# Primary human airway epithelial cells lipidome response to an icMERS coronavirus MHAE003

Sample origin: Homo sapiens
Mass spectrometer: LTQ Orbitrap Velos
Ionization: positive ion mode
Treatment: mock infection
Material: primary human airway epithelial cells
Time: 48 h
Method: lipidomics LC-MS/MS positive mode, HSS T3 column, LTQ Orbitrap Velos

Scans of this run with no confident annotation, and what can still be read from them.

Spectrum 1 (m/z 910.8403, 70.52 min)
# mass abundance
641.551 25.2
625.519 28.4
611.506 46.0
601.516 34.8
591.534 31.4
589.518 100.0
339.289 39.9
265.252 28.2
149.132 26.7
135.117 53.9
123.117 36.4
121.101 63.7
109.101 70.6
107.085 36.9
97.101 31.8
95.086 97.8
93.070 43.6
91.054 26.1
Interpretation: Small ions: 149.132 C11H17+, 135.117 C10H15+, 123.117 C9H15+, 121.101 C9H13+, 109.101 C8H13+, 107.085 C8H11+, 97.101 C7H13+, 95.086 C7H11+, 93.070 C7H9+, 91.054 C7H7+. No formula scored well. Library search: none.

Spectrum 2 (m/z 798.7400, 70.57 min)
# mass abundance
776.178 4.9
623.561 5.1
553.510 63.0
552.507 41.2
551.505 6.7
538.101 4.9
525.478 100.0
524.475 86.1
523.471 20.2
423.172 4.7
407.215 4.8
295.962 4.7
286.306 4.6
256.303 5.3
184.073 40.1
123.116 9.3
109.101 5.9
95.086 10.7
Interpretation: Small ions: 109.101 C8H13+, 95.086 C7H11+. No formula scored well. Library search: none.

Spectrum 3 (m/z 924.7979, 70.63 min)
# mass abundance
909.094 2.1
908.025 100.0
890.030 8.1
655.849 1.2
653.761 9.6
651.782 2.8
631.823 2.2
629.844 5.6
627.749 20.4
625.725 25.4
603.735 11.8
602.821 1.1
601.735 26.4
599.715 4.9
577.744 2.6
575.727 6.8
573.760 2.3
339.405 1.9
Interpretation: Ion formula probably C59H106NO6+. A better scan would help confirm this. Much of the strong signal is not assigned to this ion.

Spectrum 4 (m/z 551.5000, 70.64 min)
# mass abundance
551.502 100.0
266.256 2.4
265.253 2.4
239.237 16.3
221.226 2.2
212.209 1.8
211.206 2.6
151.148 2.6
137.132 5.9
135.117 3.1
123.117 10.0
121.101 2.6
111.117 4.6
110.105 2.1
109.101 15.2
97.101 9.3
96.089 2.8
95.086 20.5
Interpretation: Ion formula probably C35H67O4+. A better scan would help confirm this. Estimated probability 0.74.
Peak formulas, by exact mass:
  95.086 C7H11+
  97.101 C7H13+
  109.101 C8H13+
  111.117 C8H15+
  121.101 C9H13+
  123.117 C9H15+
  135.117 C10H15+
  137.132 C10H17+
  151.148 C11H19+
  211.206 C14H27O+
  221.226 C16H29+
  239.237 C16H31O+
  265.253 C18H33O+
  551.502 precursor

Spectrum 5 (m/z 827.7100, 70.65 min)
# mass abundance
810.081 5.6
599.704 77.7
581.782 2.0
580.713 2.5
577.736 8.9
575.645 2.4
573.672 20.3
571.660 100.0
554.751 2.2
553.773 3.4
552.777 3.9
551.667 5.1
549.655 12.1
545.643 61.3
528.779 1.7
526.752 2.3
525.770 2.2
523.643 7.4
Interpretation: The ion is C51H96NaO6+. A better scan would help confirm this.

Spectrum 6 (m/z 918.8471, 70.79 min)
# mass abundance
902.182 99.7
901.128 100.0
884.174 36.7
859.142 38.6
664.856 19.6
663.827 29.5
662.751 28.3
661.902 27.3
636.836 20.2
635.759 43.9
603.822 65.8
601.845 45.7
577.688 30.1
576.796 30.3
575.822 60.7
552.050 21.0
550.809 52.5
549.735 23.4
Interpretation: Ion formula probably C58H112NO6+.

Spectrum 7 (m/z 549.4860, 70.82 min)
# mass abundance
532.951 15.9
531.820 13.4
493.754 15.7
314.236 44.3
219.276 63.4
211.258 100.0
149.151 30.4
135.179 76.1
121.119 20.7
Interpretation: The ion is C35H65O4+. A better scan would help confirm this.

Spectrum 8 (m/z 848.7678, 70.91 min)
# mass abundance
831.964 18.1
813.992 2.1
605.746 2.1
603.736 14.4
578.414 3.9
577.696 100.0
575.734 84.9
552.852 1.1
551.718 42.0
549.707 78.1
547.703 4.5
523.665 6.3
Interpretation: Ion formula probably C53H102NO6+.
